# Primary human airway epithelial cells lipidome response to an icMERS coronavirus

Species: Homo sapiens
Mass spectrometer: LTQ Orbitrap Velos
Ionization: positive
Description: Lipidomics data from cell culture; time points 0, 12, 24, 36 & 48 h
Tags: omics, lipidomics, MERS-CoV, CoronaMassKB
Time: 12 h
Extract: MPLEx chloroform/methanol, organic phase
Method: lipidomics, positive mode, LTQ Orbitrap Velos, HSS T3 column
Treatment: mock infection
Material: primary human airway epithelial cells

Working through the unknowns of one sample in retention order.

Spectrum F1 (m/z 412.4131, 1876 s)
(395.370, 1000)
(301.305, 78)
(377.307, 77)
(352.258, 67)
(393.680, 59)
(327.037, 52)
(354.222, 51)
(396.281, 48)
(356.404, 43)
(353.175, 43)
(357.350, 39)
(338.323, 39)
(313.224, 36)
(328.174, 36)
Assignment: Best ion formula, uncertain: C26H54NO2+. Some main peaks are unassigned, so the spectrum may be mixed.

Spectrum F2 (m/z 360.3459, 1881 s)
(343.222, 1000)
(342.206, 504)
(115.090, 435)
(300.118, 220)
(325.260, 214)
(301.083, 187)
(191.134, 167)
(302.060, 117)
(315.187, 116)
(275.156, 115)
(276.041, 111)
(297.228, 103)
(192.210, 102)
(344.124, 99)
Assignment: Best ion formula, uncertain: C21H46NO3+. Some main peaks are unassigned, so the spectrum may be mixed.

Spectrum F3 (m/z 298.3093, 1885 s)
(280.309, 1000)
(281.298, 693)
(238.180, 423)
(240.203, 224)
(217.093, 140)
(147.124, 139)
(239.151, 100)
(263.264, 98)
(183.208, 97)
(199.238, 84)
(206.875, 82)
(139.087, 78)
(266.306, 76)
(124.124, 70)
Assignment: Best ion formula, uncertain: C19H40NO+. Some main peaks are unassigned, so the spectrum may be mixed.

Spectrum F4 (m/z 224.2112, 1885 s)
(165.054, 1000)
(224.212, 801) (C13H26N3+ precursor)
(182.153, 765)
(167.154, 760) (C10H19N2+ (loss of C3H7N))
(164.143, 707) (C11H18N+ (loss of C2H8N2))
(125.107, 500) (C7H13N2+ (loss of C6H13N))
(121.065, 297)
(206.117, 276)
(181.169, 273) (C11H21N2+ (loss of C2H5N))
(165.138, 253) (C10H17N2+ (loss of C3H9N))
(207.184, 238) (C13H23N2+ (loss of NH3))
(164.106, 227)
(93.070, 189) (C7H9+ (loss of C6H17N3))
(100.112, 162) (C6H14N+ (loss of C7H12N2))
Assignment: Best ion formula, uncertain: C13H26N3+. This spectrum alone may not be enough to confirm it. Confidence 0.79.

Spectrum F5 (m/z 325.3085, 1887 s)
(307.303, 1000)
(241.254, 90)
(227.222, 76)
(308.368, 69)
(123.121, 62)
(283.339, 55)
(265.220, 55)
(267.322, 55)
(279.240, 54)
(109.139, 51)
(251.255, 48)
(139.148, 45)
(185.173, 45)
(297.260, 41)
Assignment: Ion formula C21H41O2+; adduct and structure open. This scan alone may not settle the call.

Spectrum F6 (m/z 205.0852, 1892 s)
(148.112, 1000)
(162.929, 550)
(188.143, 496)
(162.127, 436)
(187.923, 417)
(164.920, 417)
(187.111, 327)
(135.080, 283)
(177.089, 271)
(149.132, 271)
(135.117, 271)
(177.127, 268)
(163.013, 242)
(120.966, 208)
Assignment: Best ion formula, uncertain: C12H13O3+. This spectrum alone may not be enough to confirm it.

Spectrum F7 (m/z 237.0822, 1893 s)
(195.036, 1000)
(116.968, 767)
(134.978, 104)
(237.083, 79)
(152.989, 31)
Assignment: Reads as calcium adduct ion (CaC8H21O3S+). Confidence 0.93.

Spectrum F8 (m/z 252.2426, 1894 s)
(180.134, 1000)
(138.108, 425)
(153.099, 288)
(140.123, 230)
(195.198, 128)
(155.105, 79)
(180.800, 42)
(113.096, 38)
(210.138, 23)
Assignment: Ion formula C15H30N3+; adduct and structure open. This scan alone may not settle the call. Some main peaks are unassigned, so the spectrum may be mixed.

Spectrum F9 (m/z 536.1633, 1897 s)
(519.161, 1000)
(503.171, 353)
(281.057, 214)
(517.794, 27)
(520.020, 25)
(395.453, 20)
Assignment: Likely siloxane background ion. This scan alone may not settle the call. Confidence 0.93.

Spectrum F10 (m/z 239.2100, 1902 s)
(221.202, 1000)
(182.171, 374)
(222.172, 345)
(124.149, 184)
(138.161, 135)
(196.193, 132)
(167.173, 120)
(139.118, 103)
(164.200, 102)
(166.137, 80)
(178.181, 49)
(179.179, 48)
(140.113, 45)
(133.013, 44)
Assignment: Ion formula C14H27N2O+; adduct and structure open. This scan alone may not settle the call.

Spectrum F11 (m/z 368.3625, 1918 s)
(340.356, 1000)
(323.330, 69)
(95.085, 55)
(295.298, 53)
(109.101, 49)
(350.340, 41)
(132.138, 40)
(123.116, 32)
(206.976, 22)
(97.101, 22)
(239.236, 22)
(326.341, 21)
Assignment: By mass alone: 95.085 C7H11+. Tentative formulas, best first: C22H46N3O+ 0.21. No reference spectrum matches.

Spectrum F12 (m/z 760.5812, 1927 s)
(184.000, 1000) (C3H7NO6P+)
(505.178, 210)
(281.039, 175)
(742.727, 149)
(675.537, 97)
(743.680, 89)
(283.116, 81)
(431.199, 67)
(430.353, 64) (C24H48NO5+)
(503.352, 62)
(575.740, 61)
(184.791, 59)
(504.277, 52)
(355.071, 44)
Assignment: Likely the lipid PC 34:1 (C42H82NO8P, [M+H]+). Confidence 0.73.

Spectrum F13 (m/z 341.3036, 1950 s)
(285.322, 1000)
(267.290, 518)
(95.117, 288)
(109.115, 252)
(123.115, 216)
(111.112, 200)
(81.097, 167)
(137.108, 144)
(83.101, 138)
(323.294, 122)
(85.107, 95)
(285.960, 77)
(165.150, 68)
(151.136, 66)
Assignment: Best ion formula, uncertain: C21H41O3+. Some main peaks are unassigned, so the spectrum may be mixed.

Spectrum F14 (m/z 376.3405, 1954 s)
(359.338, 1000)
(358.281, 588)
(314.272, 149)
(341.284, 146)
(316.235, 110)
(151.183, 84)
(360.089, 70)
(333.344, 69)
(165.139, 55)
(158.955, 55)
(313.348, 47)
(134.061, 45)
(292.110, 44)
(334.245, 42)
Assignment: Best ion formula, uncertain: C21H46NO4+. This scan alone may not settle the call. Confidence 0.71.
Candidates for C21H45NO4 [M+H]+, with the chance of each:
0.25 5-(hexadecylamino)pentane-1,2,3,4-tetrol, CCCCCCCCCCCCCCCCNCC(O)C(O)C(O)CO
0.75 other

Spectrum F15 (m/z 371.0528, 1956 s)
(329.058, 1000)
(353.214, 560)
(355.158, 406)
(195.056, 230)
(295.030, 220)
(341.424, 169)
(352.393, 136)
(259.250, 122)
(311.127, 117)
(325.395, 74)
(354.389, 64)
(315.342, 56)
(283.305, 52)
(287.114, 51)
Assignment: Likely metal adduct ion. This scan alone may not settle the call. Confidence 0.76.
